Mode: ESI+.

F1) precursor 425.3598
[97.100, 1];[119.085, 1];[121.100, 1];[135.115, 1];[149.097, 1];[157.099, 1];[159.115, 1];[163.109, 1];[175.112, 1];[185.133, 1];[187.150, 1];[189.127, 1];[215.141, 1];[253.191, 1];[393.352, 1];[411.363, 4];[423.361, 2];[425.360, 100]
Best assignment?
Ion formula C24H50NaO4+; adduct and structure open. This ion alone may not settle the call. Elutes at 8.4 min.

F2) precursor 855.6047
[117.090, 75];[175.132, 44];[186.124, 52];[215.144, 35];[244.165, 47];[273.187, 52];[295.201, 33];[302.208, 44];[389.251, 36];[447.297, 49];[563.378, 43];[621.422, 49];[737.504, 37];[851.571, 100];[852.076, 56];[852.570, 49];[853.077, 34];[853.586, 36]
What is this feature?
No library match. Formula: undetermined. Elutes at 8.5 min.

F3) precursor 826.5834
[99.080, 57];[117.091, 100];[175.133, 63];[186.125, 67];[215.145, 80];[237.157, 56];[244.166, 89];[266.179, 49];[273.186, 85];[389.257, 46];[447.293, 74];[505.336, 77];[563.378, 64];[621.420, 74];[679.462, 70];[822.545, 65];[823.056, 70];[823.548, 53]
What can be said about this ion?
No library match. Formula: undetermined. By mass alone: 117.091 C6H13O2+. Elutes at 8.4 min.

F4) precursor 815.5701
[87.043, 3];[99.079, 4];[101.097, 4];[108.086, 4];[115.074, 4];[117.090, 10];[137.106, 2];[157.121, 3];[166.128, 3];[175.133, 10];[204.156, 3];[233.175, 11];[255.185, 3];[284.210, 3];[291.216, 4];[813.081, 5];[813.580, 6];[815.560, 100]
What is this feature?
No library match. Formula: undetermined. By mass alone: 87.043 C4H7O2+. Elutes at 8.4 min.

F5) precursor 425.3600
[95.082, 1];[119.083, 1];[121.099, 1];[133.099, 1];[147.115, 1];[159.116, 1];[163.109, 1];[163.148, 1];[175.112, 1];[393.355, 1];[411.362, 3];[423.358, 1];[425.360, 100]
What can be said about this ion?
Ion formula C24H50NaO4+; adduct and structure open. This ion alone may not settle the call. Elutes at 8.4 min.

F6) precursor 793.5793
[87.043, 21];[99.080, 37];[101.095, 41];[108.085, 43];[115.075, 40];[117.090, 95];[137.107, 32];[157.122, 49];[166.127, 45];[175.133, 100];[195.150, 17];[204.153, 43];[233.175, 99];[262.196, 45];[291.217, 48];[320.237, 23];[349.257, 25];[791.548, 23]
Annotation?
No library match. Formula: undetermined. By mass alone: 157.122 C9H17O2+, 137.107 C8H13N2+, 87.043 C4H7O2+. Elutes at 8.5 min.

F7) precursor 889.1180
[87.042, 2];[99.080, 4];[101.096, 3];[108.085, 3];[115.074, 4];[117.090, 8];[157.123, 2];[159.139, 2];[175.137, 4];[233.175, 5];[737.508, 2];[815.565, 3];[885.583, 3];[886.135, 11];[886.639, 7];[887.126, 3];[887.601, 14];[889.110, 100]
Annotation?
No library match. Formula: undetermined. By mass alone: 101.096 C6H13O+. Elutes at 8.5 min.

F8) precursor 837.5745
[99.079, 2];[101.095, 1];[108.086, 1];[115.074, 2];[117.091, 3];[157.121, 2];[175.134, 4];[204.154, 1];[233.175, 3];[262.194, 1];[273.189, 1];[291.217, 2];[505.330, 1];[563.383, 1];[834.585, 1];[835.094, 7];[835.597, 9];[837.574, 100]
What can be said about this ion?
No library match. Formula: undetermined. By mass alone: 117.091 C6H13O2+. Elutes at 8.4 min.

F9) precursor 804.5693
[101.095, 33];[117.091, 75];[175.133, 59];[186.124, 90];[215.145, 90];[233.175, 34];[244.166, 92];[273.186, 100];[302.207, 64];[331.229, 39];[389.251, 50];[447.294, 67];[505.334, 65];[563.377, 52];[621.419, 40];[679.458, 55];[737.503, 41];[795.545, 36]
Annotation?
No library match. Formula: undetermined. By mass alone: 117.091 C6H13O2+. Elutes at 8.5 min.

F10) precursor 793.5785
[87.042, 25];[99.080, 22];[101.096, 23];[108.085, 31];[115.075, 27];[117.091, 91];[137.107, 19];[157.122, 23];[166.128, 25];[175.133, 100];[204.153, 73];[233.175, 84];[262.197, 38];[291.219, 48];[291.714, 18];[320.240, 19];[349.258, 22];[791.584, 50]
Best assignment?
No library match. Formula: undetermined. By mass alone: 157.122 C9H17O2+, 137.107 C8H13N2+, 117.091 C6H13O2+, 115.075 C6H11O2+, 101.096 C6H13O+, 99.080 C6H11O+. Elutes at 8.4 min.

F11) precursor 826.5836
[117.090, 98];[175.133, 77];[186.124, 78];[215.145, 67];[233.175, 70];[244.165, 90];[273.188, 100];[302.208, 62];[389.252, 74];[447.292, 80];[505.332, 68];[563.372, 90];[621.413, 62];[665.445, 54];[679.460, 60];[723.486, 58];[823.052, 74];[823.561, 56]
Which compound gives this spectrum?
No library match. Formula: undetermined. Elutes at 8.4 min.

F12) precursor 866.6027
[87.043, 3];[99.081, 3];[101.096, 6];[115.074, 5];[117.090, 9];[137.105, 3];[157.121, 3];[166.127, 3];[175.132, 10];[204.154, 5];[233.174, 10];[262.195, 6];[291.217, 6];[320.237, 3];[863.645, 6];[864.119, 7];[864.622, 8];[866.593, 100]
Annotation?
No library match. Formula: undetermined. By mass alone: 101.096 C6H13O+. Elutes at 8.5 min.

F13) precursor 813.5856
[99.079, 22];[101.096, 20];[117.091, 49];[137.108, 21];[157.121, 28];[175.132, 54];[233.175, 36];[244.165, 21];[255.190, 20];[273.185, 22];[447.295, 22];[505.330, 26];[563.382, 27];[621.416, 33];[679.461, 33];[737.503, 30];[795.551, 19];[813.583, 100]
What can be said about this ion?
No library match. Formula: undetermined. By mass alone: 117.091 C6H13O2+, 101.096 C6H13O+. Elutes at 8.5 min.

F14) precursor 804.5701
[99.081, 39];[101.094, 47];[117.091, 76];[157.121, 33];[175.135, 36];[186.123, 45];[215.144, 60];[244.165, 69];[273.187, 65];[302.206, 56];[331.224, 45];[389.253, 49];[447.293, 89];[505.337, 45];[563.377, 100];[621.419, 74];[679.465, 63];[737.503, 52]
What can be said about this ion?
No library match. Formula: undetermined. By mass alone: 117.091 C6H13O2+, 99.081 C6H11O+. Elutes at 8.4 min.

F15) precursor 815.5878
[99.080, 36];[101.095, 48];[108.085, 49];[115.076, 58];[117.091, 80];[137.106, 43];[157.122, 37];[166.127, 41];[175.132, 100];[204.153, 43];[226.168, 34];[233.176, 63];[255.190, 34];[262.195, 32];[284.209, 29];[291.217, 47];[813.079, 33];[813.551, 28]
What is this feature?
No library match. Formula: undetermined. By mass alone: 157.122 C9H17O2+, 117.091 C6H13O2+, 115.076 C6H11O2+. Elutes at 8.4 min.

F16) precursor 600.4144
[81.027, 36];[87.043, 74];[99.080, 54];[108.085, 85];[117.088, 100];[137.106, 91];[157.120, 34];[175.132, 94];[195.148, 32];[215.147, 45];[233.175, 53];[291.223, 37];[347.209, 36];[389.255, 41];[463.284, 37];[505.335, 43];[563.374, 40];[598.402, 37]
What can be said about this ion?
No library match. Formula: undetermined. By mass alone: 87.043 C4H7O2+. Elutes at 8.5 min.

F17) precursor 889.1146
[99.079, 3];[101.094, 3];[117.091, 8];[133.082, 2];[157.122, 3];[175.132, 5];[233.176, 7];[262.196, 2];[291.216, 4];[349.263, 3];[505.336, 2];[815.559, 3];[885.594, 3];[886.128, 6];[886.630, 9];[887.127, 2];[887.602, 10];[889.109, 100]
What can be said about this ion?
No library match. Formula: undetermined. By mass alone: 157.122 C9H17O2+, 117.091 C6H13O2+. Elutes at 8.5 min.

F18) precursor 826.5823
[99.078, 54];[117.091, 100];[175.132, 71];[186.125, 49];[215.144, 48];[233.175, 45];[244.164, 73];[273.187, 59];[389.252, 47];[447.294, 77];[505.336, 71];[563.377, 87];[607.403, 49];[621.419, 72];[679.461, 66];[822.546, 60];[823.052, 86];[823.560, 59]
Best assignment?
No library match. Formula: undetermined. By mass alone: 117.091 C6H13O2+. Elutes at 8.4 min.

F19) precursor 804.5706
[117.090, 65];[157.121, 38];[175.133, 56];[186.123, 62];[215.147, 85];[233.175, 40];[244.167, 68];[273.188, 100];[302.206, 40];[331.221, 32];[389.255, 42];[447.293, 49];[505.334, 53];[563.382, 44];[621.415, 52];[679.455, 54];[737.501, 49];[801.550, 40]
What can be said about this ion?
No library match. Formula: undetermined. Elutes at 8.4 min.

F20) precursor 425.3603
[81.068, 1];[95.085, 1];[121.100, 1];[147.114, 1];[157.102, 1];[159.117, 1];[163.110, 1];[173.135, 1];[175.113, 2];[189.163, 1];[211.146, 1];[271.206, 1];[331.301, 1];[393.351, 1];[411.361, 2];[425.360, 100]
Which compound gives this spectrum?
Ion formula C24H50NaO4+; adduct and structure open. This ion alone may not settle the call. Elutes at 8.4 min.

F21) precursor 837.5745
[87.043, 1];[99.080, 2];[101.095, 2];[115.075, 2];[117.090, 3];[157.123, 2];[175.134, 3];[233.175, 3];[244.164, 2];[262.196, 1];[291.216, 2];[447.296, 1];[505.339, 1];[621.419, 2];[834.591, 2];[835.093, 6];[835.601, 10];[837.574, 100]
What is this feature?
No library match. Formula: undetermined. By mass alone: 115.075 C6H11O2+, 99.080 C6H11O+, 87.043 C4H7O2+. Elutes at 8.4 min.

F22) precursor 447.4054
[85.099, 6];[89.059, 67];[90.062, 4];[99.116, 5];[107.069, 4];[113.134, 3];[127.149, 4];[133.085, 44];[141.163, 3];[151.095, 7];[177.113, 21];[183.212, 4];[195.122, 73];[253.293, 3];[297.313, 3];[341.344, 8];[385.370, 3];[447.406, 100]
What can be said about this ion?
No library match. Formula: undetermined. By mass alone: 99.116 C7H15+, 89.059 C4H9O2+. Commonly read as 89.059 (polyethylene glycol unit), though other structures fit. Elutes at 8.4 min.

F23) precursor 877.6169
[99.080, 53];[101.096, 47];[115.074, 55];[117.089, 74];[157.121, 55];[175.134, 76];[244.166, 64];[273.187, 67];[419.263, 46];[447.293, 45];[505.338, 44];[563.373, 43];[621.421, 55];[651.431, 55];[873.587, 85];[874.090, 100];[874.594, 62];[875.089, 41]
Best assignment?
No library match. Formula: undetermined. By mass alone: 101.096 C6H13O+, 99.080 C6H11O+. Elutes at 8.5 min.

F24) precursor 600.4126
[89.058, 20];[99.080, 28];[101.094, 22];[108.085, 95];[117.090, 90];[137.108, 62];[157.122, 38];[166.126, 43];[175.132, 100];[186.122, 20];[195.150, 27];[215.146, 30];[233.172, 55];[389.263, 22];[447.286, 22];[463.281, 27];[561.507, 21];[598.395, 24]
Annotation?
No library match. Formula: undetermined. By mass alone: 157.122 C9H17O2+, 137.108 C8H13N2+. Elutes at 8.5 min.

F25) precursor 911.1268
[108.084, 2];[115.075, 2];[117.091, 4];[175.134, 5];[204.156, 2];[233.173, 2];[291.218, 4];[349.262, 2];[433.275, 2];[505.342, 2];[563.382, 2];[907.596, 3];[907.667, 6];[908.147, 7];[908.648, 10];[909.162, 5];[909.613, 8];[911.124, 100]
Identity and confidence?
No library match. Formula: undetermined. By mass alone: 117.091 C6H13O2+, 115.075 C6H11O2+. Elutes at 8.5 min.
